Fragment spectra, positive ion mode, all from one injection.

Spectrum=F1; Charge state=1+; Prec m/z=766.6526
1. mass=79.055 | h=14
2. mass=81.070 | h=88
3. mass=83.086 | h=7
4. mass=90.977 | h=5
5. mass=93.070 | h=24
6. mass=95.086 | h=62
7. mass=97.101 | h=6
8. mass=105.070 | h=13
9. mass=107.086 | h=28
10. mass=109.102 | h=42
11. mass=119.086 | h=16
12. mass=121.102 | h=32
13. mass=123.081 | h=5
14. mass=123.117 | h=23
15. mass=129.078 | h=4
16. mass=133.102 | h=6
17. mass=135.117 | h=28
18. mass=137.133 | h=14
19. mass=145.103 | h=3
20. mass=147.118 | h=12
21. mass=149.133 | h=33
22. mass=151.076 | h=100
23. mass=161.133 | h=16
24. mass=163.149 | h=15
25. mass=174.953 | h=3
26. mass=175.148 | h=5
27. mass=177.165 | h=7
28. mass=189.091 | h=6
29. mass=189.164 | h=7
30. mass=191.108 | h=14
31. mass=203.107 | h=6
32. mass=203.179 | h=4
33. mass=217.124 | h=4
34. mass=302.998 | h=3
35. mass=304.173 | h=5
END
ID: [M+NH4]+ of C53H80O2; best candidate, uncertain: Plastoquinone, CC(C)=CCCC(C)=CCCC(C)=CCCC(C)=CCCC(C)=CCCC(C)=CCCC(C)=CCCC(C)=CCCC(C)=CCC1=CC(=O)C(C)=C(C)C1=O. Class: Prenol lipids. Retention 9.5 min. Energy setting: 30.
Annotated peaks: 79.055 C6H7+ | 81.070 C6H9+ | 83.086 C6H11+ | 93.070 C7H9+ | 95.086 C7H11+ | 97.101 C7H13+ | 105.070 C8H9+ | 107.086 C8H11+ | 109.102 C8H13+ | 119.086 C9H11+ | 121.102 C9H13+ | 123.081 C8H11O+ | 123.117 C9H15+ | 133.102 C10H13+ | 135.117 C10H15+ | 137.133 C10H17+ | 147.118 C11H15+ | 149.133 C11H17+ | 151.076 C9H11O2+ | 161.133 C12H17+ | 163.149 C12H19+ | 175.148 C13H19+ | 177.165 C13H21+ | 189.091 C12H13O2+ | 189.164 C14H21+ | 191.108 C12H15O2+ | 203.107 C13H15O2+ | 217.124 C14H17O2+
Candidates for C53H80O2 [M+NH4]+, with the chance of each: Plastoquinone, CC(C)=CCCC(C)=CCCC(C)=CCCC(C)=CCCC(C)=CCCC(C)=CCCC(C)=CCCC(C)=CCCC(C)=CCC1=CC(=O)C(C)=C(C)C1=O (67%) | not listed (33%)

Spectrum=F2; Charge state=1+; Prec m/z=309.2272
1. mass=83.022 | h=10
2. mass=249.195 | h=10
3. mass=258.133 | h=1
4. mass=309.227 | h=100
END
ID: Ion formula probably C15H33O6+. Possibly formed in the source. Retention 0.7 min. Energy setting: 30.

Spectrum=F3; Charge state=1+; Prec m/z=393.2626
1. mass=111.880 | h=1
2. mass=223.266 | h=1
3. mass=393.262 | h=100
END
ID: Ion formula C21H38NaO5+; adduct and structure open. This ion alone may not settle the call. Retention 1.1 min. Energy setting: 30.

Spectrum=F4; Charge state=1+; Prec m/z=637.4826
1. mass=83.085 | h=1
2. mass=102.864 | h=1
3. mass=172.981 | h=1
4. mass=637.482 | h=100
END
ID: Ion formula C39H66NaO5+; adduct and structure open. This ion alone may not settle the call. Retention 5.6 min. Energy setting: 30.

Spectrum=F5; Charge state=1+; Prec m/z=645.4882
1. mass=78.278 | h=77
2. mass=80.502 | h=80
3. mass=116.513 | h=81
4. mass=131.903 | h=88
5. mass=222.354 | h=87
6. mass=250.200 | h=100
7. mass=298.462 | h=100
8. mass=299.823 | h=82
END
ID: Ion formula C38H70KO5+; adduct and structure open. This ion alone may not settle the call. Some main peaks are unassigned, so the spectrum may be mixed. Retention 6.8 min. Energy setting: 30.

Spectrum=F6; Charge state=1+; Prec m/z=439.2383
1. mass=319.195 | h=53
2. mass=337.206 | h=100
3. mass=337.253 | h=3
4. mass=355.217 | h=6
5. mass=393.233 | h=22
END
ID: Candidate ion formulas, none certain: C20H39O8S+, score 0.15. Neutral losses: CH2O2 to 393.233. Retention 2.1 min. Energy setting: 30.

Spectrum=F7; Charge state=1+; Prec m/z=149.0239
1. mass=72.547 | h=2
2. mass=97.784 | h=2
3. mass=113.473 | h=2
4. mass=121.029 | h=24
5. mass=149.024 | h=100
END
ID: Ion formula C8H5O3+; adduct and structure open. A better scan would help confirm this. Retention 3.1 min. Energy setting: 30.
Annotated peaks: 121.029 C7H5O2+ | 149.024 C8H5O3+ precursor

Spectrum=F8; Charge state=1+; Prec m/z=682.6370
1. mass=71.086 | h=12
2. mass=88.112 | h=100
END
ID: Ion formula probably C42H84NO5+. Retention 7.0 min. Energy setting: 30.
Annotated peaks: 71.086 C5H11+

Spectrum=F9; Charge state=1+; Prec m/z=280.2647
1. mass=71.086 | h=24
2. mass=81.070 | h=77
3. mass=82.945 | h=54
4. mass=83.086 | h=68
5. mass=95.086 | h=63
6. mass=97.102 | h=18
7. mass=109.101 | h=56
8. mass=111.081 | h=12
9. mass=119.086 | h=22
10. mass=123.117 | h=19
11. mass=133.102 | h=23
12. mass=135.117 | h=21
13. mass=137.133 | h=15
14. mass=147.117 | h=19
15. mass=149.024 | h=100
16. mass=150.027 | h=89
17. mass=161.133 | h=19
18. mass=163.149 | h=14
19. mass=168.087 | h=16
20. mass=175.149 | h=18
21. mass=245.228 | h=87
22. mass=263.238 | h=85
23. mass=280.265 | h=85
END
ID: Ion formula C18H34NO+; adduct and structure open. Retention 8.0 min. Energy setting: 30.
Annotated peaks: 71.086 C5H11+ | 81.070 C6H9+ | 83.086 C6H11+ | 95.086 C7H11+ | 97.102 C7H13+ | 109.101 C8H13+ | 111.081 C7H11O+ | 119.086 C9H11+ | 123.117 C9H15+ | 133.102 C10H13+ | 135.117 C10H15+ | 137.133 C10H17+ | 147.117 C11H15+ | 163.149 C12H19+ | 245.228 C18H29+ | 263.238 C18H31O+ | 280.265 C18H34NO+ precursor

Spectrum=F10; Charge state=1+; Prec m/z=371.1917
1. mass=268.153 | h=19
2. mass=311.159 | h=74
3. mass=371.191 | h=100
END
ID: Ion formula probably C14H28N4NaO6+. A better scan would help confirm this. Retention 0.4 min. Energy setting: 30.
Annotated peaks: 268.153 C12H23NNaO4+ | 311.159 C13H24N2NaO5+ | 371.191 C14H28N4NaO6+ precursor

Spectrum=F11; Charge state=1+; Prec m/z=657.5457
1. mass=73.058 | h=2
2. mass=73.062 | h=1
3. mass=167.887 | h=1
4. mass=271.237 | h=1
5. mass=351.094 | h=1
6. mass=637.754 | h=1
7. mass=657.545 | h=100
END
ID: Ion formula C40H74NaO5+; adduct and structure open. This ion alone may not settle the call. Retention 7.4 min. Energy setting: 30.

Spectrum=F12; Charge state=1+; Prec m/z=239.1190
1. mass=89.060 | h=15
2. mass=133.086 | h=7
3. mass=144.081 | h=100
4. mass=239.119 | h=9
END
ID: Ion formula probably C15H15N2O+. Retention 0.5 min. Energy setting: 30.
Annotated peaks: 144.081 C10H10N+ | 239.119 C15H15N2O+ precursor
Candidates for C15H14N2O [M+H]+, with the chance of each: O=c1ccccn1CCc1c[nH]c2ccccc12 (in silico) (11%) | 1-[2-(1H-indol-3-yl)ethyl]pyrrole-2-carbaldehyde, O=Cc1cccn1CCc1c[nH]c2ccccc12 (5%) | not listed (84%)

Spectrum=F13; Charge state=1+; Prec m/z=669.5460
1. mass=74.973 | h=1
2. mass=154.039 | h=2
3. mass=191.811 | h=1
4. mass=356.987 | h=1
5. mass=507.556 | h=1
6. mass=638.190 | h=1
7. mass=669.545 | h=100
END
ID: Likely inorganic or metal-containing ion. Retention 7.2 min. Energy setting: 30.

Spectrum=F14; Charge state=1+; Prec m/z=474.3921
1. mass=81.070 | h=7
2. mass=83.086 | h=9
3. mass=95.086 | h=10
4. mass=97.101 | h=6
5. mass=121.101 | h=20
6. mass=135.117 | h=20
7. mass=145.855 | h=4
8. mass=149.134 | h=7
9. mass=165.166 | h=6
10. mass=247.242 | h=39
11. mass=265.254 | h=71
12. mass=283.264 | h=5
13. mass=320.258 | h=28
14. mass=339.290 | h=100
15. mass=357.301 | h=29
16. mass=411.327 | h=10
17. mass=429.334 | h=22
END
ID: Candidate ion formulas, none certain: C25H52N3O5+, score 0.87. Top candidate: [M+H]+ of C25H51N3O5. If C25H52N3O5+: fragment formulas: 429.334 C23H45N2O5+, 357.301 C21H41O4+, 339.290 C21H39O3+, 283.264 C18H35O2+, 265.254 C18H33O+, 247.242 C18H31+, 135.117 C10H15+, 121.101 C9H13+, 97.101 C7H13+, 95.086 C7H11+, 83.086 C6H11+, 81.070 C6H9+. Neutral losses: C2H7N to 429.334. Retention 2.2 min. Energy setting: 30.

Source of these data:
Source: Homo sapiens
Mass spectrometer: Thermo Q Exactive Plus Orbitrap
Sample metadata: material: jejunum lumen supernatant; method: CSH, positive mode; time: time point 14; factor: Time point 14
Title: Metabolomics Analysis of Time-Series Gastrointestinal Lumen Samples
